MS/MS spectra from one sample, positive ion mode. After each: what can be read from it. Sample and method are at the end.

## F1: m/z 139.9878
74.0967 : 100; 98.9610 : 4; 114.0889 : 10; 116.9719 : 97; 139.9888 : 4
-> Reads as inorganic or metal-containing ion. (p = 0.80). Elutes at 500 s.

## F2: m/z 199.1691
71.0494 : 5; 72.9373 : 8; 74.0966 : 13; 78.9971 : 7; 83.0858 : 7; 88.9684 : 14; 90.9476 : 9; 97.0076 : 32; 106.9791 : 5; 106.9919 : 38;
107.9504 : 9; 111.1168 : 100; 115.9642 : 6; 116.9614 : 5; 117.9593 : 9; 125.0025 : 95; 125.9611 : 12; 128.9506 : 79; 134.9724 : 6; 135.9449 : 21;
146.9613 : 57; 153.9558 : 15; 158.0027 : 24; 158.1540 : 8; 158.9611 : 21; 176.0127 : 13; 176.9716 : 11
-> Tentative composition C12H23O2+. This spectrum alone may not be enough to confirm it. Much of the strong signal is not assigned to this ion. Elutes at 501 s.

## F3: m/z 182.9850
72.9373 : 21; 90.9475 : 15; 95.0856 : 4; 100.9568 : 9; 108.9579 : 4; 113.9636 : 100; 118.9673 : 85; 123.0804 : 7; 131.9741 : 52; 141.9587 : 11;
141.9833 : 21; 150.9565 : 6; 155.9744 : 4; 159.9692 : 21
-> Reads as inorganic or metal-containing ion. (p = 0.80). Elutes at 503 s.

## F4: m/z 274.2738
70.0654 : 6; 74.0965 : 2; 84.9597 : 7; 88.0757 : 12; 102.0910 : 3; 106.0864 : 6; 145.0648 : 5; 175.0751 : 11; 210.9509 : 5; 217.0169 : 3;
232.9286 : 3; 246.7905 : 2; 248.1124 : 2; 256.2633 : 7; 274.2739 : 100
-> [M+H]+ of C16H35NO2; a weak lead is Lauryldiethanolamine, CCCCCCCCCCCCN(CCO)CCO or something close to it. Elutes at 503 s.

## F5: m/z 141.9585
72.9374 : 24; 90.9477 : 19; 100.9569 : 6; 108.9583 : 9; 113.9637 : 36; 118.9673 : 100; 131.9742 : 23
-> Likely chromium adduct ion: CrC2H4NO3+. (p = 0.67). Elutes at 503 s.

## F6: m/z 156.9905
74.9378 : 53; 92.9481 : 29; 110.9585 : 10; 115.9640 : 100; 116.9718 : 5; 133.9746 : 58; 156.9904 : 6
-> Reads as inorganic or metal-containing ion. (p = 0.80). Elutes at 506 s.

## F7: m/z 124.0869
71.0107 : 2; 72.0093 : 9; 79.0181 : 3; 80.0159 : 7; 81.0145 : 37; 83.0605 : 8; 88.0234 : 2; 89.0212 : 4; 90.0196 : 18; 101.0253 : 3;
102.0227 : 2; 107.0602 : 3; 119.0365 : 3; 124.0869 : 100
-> Tentative composition C6H10N3+. Elutes at 507 s.

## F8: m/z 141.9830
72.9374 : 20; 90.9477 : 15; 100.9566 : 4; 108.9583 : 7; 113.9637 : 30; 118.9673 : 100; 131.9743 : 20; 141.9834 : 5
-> Reads as inorganic or metal-containing ion. (p = 0.80). Elutes at 508 s.

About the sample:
Instrument: Q Exactive
Preparation in this study: Natural products mixture analysed on a Q Exactive with a 10 cm C18 column.
Study design: A mixture of natural products from the NIH collection was analysed by LC-MS on a Q Exactive.
Material: NIH natural products mixture
Method: Q Exactive, C18 column 10 cm
Title: NIH NP mixture UV
Repository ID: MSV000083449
